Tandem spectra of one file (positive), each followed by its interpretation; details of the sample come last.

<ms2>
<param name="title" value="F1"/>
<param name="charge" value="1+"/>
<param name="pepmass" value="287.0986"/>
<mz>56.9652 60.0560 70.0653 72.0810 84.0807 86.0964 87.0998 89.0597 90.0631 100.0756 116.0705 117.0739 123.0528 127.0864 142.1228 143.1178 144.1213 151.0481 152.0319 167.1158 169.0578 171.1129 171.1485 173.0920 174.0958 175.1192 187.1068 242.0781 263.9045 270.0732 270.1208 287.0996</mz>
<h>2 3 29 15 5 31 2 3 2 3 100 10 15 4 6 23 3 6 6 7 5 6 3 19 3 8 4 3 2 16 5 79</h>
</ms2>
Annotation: [M+Na]+ of C13H16N2O4; best candidate, uncertain: Phenylacetylglutamine, NC(=O)CCC(NC(=O)Cc1ccccc1)C(=O)O. A better scan would help confirm this. (p = 0.56). RT = 86 s.
Chance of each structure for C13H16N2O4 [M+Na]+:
- 0.56 Phenylacetylglutamine, NC(=O)CCC(NC(=O)Cc1ccccc1)C(=O)O
- 0.44 something else
Assigned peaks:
- 70.0653: C4H8N+
- 72.0810: C4H10N+
- 84.0807: C5H10N+
- 86.0964: C5H12N+
- 116.0705: C5H10NO2+
- 123.0528: C4H8N2NaO+
- 127.0864: C6H11N2O+
- 151.0481: C5H8N2NaO2+
- 152.0319: C5H7NNaO3+
- 169.0578: C5H10N2NaO3+
- 173.0920: C7H13N2O3+
- 270.0732: C13H13NNaO4+
- 287.0996: precursor

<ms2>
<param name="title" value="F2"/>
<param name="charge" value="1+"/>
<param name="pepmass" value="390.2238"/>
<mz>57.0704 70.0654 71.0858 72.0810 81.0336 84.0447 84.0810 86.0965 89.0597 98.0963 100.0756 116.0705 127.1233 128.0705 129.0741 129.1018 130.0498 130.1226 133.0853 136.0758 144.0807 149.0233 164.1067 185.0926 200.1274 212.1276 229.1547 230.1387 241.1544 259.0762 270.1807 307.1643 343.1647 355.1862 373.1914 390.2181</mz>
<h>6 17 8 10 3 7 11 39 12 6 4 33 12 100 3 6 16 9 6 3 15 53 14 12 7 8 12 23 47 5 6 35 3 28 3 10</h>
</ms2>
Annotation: Losses from the precursor: H2O + NH3 to 355.1862. Low-mass fragments fit 164.1067 C10H14NO+, 144.0807 C10H10N+, 130.1226 C7H16NO+, 130.0498 C5H8NO3+, 128.0705 C6H10NO2+, 127.1233 C7H15N2+, 116.0705 C5H10NO2+, 98.0963 C6H12N+, 89.0597 C4H9O2+, 86.0965 C5H12N+, 84.0810 C5H10N+, 84.0447 C4H6NO+, 72.0810 C4H10N+, 71.0858 C5H11+, 70.0654 C4H8N+, 57.0704 C4H9+. Commonly read as 86.0965 (leucine or isoleucine immonium), 70.0654 (proline immonium), though other structures fit. Formula: undetermined. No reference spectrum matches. RT = 87 s

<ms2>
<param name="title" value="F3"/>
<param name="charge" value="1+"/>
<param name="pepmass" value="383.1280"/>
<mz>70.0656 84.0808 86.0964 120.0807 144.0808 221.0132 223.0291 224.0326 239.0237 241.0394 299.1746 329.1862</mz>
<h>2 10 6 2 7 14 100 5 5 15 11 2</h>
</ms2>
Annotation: Low-mass fragments fit 144.0808 C10H10N+, 86.0964 C5H12N+, 84.0808 C5H10N+. Formula: undetermined. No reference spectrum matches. RT = 87 s

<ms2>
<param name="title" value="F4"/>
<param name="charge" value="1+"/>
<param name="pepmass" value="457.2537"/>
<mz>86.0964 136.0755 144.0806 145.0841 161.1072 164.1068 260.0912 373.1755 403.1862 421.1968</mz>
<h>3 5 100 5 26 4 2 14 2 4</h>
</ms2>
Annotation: Low-mass fragments fit 161.1072 C10H13N2+, 144.0806 C10H10N+. Tentative formulas, best first: C22H37N2O8+ 0.35. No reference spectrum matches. RT = 88 s

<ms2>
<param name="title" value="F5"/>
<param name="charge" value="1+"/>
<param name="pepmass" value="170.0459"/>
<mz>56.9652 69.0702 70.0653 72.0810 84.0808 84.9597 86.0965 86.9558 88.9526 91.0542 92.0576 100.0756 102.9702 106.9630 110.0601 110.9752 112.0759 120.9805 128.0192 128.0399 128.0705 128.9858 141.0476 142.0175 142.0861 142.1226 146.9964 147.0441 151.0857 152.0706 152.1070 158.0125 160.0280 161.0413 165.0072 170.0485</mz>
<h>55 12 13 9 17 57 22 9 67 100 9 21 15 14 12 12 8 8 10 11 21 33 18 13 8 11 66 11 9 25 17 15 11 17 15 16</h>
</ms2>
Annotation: Low-mass fragments fit 110.0601 C6H8NO+, 91.0542 C7H7+. Commonly read as 91.0542 (benzyl or tropylium), though other structures fit. Formula: undetermined. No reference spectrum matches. RT = 89 s

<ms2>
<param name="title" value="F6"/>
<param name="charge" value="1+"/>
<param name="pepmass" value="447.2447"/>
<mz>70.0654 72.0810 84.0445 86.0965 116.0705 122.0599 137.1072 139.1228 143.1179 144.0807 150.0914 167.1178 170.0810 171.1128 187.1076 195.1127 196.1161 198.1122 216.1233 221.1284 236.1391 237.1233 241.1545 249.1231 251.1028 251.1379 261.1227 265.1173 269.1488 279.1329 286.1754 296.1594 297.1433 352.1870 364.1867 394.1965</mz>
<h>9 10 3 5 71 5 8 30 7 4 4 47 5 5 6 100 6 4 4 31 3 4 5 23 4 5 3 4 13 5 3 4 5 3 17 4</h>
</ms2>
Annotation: Tentative composition C19H35N4O8+. This spectrum alone may not be enough to confirm it. (p = 0.64). RT = 90 s.
Assigned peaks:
- 70.0654: C4H8N+
- 72.0810: C4H10N+
- 86.0965: C5H12N+
- 116.0705: C5H10NO2+
- 122.0599: C7H8NO+
- 137.1072: C8H13N2+
- 139.1228: C8H15N2+
- 143.1179: C7H15N2O+
- 150.0914: C9H12NO+
- 167.1178: C9H15N2O+
- 170.0810: C8H12NO3+
- 171.1128: C8H15N2O2+
- 187.1076: C8H15N2O3+
- 195.1127: C10H15N2O2+
- 198.1122: C10H16NO3+
- 221.1284: C12H17N2O2+
- 237.1233: C12H17N2O3+
- 241.1545: C12H21N2O3+
- 251.1379: C13H19N2O3+
- 269.1488: C13H21N2O4+
- 296.1594: C14H22N3O4+
- 297.1433: C14H21N2O5+
- 364.1867: C18H26N3O5+
- 394.1965: C19H28N3O6+

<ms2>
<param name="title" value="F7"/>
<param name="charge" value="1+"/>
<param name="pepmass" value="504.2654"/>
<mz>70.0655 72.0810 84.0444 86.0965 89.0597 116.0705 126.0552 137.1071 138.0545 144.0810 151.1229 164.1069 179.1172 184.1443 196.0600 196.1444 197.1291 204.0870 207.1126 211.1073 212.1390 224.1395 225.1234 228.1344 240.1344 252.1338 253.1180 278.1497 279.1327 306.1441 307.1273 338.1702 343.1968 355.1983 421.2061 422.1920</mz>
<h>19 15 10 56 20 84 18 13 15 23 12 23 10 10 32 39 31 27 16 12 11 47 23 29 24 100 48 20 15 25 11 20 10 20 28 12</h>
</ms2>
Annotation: Low-mass fragments fit 164.1069 C10H14NO+, 151.1229 C9H15N2+, 144.0810 C10H10N+, 137.1071 C8H13N2+, 126.0552 C6H8NO2+, 116.0705 C5H10NO2+, 89.0597 C4H9O2+, 86.0965 C5H12N+, 84.0444 C4H6NO+, 72.0810 C4H10N+, 70.0655 C4H8N+. Commonly read as 89.0597 (polyethylene glycol unit), 86.0965 (leucine or isoleucine immonium), 70.0655 (proline immonium), though other structures fit. Tentative formulas, best first: C21H38N5O9+ 0.20. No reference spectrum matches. RT = 91 s

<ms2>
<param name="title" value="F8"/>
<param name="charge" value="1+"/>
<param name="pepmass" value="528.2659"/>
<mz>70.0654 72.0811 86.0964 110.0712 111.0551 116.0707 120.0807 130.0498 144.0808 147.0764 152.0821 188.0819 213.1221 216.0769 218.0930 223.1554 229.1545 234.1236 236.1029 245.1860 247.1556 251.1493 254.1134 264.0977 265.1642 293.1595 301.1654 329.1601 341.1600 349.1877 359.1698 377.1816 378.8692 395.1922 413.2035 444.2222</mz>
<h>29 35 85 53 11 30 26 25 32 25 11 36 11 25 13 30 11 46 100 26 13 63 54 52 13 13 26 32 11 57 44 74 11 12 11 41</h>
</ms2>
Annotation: Likely formula C23H37N5O9 ([M+H]+, ion C23H38N5O9+). Class: Carboxylic acids and derivatives. (p = 0.89). RT = 92 s.
Chance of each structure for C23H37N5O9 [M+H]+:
- 0.15 CC(C)CC(NC(=O)C(Cc1cnc[nH]1)NCC(=O)C(O)C(O)C(O)CO)C(=O)N1CCCC1C(=O)O (in silico)
- 0.05 CCC(C)C(NC(=O)C(Cc1cnc[nH]1)NCC(=O)C(O)C(O)C(O)CO)C(=O)N1CCCC1C(=O)O (in silico)
- 0.80 something else
Assigned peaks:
- 70.0654: C4H8N+
- 72.0811: C4H10N+
- 86.0964: C5H12N+
- 110.0712: C5H8N3+
- 111.0551: C5H7N2O+
- 116.0707: C5H10NO2+
- 120.0807: C8H10N+
- 130.0498: C5H8NO3+
- 144.0808: C10H10N+
- 147.0764: C5H11N2O3+
- 152.0821: C7H10N3O+
- 188.0819: C10H10N3O+
- 213.1221: C8H15N5O2+•
- 216.0769: C11H10N3O2+
- 218.0930: C11H12N3O2+
- 223.1554: C11H19N4O+
- 229.1545: C11H21N2O3+
- 234.1236: C12H16N3O2+
- 236.1029: C11H14N3O3+
- 245.1860: C12H25N2O3+
- 247.1556: C13H19N4O+
- 254.1134: C11H16N3O4+
- 264.0977: C12H14N3O4+
- 265.1642: C12H25O6+
- 329.1601: C16H25O7+
- 341.1600: C17H25O7+
- 349.1877: C17H25N4O4+
- 359.1698: C17H27O8+
- 395.1922: C18H27N4O6+
- 413.2035: C18H29N4O7+

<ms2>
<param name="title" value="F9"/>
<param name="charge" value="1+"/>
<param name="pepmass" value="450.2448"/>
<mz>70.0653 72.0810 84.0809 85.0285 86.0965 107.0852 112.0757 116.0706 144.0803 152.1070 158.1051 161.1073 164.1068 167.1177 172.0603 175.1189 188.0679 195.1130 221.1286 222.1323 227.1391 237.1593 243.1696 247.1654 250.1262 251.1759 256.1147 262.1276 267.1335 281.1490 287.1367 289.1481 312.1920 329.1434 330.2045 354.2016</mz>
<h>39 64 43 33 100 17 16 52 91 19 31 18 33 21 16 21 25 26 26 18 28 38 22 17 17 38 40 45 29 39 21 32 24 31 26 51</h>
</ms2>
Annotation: Losses from the precursor: C8H13NO5 to 247.1654. Low-mass fragments fit 167.1177 C9H15N2O+, 164.1068 C10H14NO+, 161.1073 C10H13N2+, 152.1070 C9H14NO+, 144.0803 C10H10N+, 116.0706 C5H10NO2+, 112.0757 C6H10NO+, 107.0852 C8H11+, 86.0965 C5H12N+, 85.0285 C4H5O2+, 84.0809 C5H10N+, 72.0810 C4H10N+, 70.0653 C4H8N+. Commonly read as 86.0965 (leucine or isoleucine immonium), 84.0809 (lysine or pipecolate immonium), 70.0653 (proline immonium), though other structures fit. Formula: undetermined. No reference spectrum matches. RT = 93 s

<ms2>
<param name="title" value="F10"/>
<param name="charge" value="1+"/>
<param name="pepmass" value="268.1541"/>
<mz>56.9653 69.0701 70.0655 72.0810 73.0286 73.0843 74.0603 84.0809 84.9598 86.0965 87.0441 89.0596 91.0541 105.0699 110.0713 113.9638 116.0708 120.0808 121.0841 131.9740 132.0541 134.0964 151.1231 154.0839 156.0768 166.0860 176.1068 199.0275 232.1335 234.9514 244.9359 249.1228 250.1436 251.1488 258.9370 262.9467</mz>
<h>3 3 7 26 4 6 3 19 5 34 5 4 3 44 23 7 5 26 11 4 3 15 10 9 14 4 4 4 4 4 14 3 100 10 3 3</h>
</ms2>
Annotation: Tentative composition C14H22NO4+. (p = 0.86). RT = 93 s.
Assigned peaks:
- 70.0655: C4H8N+
- 72.0810: C4H10N+
- 73.0286: C3H5O2+
- 84.0809: C5H10N+
- 86.0965: C5H12N+
- 87.0441: C4H7O2+
- 105.0699: C8H9+
- 116.0708: C5H10NO2+
- 120.0808: C8H10N+
- 134.0964: C9H12N+
- 250.1436: C14H20NO3+

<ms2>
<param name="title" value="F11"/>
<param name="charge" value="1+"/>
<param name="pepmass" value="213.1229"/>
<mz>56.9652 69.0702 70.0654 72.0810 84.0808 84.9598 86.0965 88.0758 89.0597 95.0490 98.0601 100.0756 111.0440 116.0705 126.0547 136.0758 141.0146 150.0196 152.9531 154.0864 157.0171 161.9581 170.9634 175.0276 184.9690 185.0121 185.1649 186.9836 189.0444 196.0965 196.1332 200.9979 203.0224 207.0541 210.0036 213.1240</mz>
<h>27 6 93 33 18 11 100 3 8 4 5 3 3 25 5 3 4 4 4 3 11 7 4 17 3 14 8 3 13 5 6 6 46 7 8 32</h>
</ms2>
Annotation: Likely formula C10H16N2O3 ([M+H]+, ion C10H17N2O3+). (p = 0.79). RT = 95 s.
Assigned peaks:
- 69.0702: C5H9+
- 70.0654: C4H8N+
- 72.0810: C4H10N+
- 84.0808: C5H10N+
- 86.0965: C5H12N+
- 89.0597: C4H9O2+
- 98.0601: C5H8NO+
- 116.0705: C5H10NO2+
- 126.0547: C6H8NO2+
- 196.0965: C10H14NO3+
- 213.1240: precursor

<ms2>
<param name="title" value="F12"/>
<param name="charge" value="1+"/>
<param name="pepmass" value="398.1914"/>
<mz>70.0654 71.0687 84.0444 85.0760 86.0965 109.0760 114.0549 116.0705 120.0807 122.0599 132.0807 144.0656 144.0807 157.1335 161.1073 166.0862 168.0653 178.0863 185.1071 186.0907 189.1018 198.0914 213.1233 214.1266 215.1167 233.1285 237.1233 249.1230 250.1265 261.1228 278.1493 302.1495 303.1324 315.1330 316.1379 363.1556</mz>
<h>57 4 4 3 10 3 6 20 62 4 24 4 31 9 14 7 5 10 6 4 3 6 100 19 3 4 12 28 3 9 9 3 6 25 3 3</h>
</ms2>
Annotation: Tentative formulas, best first: C18H28N3O7+ 0.52. The first would be C18H27N3O7 as [M+H]+. Assuming C18H28N3O7+: fragment formulas: 315.1330 C17H19N2O4+, 278.1493 C14H20N3O3+, 261.1228 C14H17N2O3+, 249.1230 C13H17N2O3+, 237.1233 C12H17N2O3+, 213.1233 C10H17N2O3+, 198.0914 C13H12NO+, 185.1071 C12H13N2+, 178.0863 C10H12NO2+, 168.0653 C8H10NO3+, 166.0862 C9H12NO2+, 161.1073 C10H13N2+, 157.1335 C8H17N2O+, 144.0807 C10H10N+, 144.0656 C6H10NO3+, 132.0807 C9H10N+, 122.0599 C7H8NO+, 120.0807 C8H10N+, 116.0705 C5H10NO2+, 114.0549 C5H8NO2+, 86.0965 C5H12N+, 70.0654 C4H8N+. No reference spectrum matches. RT = 95 s

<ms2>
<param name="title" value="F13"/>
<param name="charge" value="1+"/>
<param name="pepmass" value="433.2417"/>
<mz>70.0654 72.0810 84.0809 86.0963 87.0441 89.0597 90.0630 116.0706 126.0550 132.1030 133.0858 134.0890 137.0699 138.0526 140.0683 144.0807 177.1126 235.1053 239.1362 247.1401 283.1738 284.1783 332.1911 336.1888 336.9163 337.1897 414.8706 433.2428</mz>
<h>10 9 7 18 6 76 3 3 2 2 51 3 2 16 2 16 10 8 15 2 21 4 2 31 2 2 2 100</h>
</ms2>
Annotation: Tentatively CC(C)C(N)C(=O)NC(C(=O)N1CCCC1C(=O)N1CCCC1C(=O)O)C(C)C or a related isomer (C20H34N4O5, [M+Na]+). Another ion of the same compound would help confirm this. (p = 0.54). RT = 96 s.
Assigned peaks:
- 70.0654: C4H8N+
- 72.0810: C4H10N+
- 84.0809: C5H10N+
- 86.0963: C5H12N+
- 87.0441: C4H7O2+
- 138.0526: C5H9NNaO2+
- 144.0807: C10H10N+
- 235.1053: C10H16N2NaO3+
- 239.1362: C10H20N2NaO3+
- 283.1738: C11H24N4NaO3+
- 336.1888: C15H27N3NaO4+
- 433.2428: precursor

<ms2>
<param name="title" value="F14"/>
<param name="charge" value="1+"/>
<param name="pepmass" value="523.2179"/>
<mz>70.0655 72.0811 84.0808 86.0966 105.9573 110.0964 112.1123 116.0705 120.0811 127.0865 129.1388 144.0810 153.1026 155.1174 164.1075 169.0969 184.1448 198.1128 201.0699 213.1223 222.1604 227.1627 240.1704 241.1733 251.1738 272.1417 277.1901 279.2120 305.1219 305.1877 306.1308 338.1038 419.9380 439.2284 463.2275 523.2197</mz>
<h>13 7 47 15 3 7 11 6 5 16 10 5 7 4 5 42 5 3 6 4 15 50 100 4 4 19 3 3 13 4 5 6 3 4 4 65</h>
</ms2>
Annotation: Low-mass fragments fit 169.0969 C8H13N2O2+, 164.1075 C10H14NO+, 153.1026 C8H13N2O+, 129.1388 C7H17N2+, 127.0865 C6H11N2O+, 116.0705 C5H10NO2+, 112.1123 C7H14N+, 110.0964 C7H12N+, 86.0966 C5H12N+, 84.0808 C5H10N+, 72.0811 C4H10N+, 70.0655 C4H8N+. Commonly read as 84.0808 (lysine or pipecolate immonium), though other structures fit. Tentative formulas, best first: C27H31N4O7+ 0.08. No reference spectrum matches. RT = 96 s

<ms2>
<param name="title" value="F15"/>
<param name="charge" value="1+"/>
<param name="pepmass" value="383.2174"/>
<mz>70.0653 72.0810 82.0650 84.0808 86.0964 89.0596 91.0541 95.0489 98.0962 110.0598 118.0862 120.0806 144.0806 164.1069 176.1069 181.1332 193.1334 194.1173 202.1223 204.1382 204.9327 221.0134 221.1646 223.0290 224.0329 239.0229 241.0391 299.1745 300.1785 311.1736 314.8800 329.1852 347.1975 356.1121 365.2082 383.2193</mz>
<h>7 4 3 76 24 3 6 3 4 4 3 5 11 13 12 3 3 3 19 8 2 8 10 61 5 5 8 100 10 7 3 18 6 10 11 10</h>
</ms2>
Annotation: Losses from the precursor: H2O to 365.2082, 3 H2O to 329.1852. Low-mass fragments fit 164.1069 C10H14NO+, 144.0806 C10H10N+, 120.0806 C8H10N+, 91.0541 C7H7+, 86.0964 C5H12N+, 84.0808 C5H10N+, 70.0653 C4H8N+. Commonly read as 86.0964 (leucine or isoleucine immonium), 84.0808 (lysine or pipecolate immonium), though other structures fit. Formula: undetermined. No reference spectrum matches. RT = 97 s

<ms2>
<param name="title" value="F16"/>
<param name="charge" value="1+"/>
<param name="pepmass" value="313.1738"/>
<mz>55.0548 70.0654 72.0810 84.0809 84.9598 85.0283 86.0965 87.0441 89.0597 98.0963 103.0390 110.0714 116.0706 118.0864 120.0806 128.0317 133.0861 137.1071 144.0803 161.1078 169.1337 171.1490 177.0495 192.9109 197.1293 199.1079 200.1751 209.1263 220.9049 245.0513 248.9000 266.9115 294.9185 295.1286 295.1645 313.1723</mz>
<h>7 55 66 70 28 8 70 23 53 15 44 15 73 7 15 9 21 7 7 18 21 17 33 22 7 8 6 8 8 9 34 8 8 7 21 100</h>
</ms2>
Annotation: Losses from the precursor: H2O to 295.1645. Low-mass fragments fit 171.1490 C9H19N2O+, 169.1337 C9H17N2O+, 161.1078 C10H13N2+, 144.0803 C10H10N+, 137.1071 C8H13N2+, 120.0806 C8H10N+, 118.0864 C5H12NO2+, 116.0706 C5H10NO2+, 110.0714 C5H8N3+, 103.0390 C4H7O3+, 98.0963 C6H12N+, 89.0597 C4H9O2+, 87.0441 C4H7O2+, 86.0965 C5H12N+, 85.0283 C4H5O2+, 84.0809 C5H10N+, 72.0810 C4H10N+, 70.0654 C4H8N+, 55.0548 C4H7+. Commonly read as 120.0806 (phenylalanine immonium), 110.0714 (histidine immonium), 89.0597 (polyethylene glycol unit), though other structures fit. Formula: undetermined. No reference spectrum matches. RT = 99 s

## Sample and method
Species: Homo sapiens
Mass spectrometer: Q Exactive
Study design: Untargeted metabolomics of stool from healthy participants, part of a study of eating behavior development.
Method: C18 RP-UHPLC, Q Exactive, positive mode
Material: stool
Extract: ethanol-water (9:1)
Clinical group: healthy
Title: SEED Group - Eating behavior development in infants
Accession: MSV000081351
